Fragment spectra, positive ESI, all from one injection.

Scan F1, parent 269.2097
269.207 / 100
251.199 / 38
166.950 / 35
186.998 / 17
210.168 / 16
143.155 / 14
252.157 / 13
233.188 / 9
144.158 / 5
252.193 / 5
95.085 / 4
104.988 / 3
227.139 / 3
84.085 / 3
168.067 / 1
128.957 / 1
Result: Neutral losses: H2O to 251.199, 2 H2O to 233.188. It comes off at 291 s.

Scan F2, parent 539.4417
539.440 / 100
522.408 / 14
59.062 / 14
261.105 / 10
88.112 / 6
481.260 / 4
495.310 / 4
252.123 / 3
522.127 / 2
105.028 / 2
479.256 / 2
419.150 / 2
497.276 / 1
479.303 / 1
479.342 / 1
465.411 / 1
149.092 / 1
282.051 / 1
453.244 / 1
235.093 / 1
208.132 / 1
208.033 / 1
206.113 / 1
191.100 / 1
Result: Ion formula probably C31H59N2O5+. Another ion of the same compound would help confirm this. It comes off at 328 s.

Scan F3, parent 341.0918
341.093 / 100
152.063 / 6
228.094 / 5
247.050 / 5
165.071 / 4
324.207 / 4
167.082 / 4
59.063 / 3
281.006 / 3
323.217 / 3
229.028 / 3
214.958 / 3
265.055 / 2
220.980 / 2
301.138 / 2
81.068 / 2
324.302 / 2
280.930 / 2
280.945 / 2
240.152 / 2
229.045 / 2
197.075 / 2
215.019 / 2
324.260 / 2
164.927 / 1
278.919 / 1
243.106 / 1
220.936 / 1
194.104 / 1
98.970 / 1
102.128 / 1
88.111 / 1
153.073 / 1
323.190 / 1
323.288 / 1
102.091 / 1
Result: Ion formula probably C19H18O4P+. It comes off at 304 s.

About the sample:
Run type: standard
Method: positive mode QTOF
Material: lipid standards
Dataset: Metabolomics Workbench ST000680 - GNPS - Functional genomics study on Non Alcoholic fatty liver disease (NAFLD) - part III
Tags: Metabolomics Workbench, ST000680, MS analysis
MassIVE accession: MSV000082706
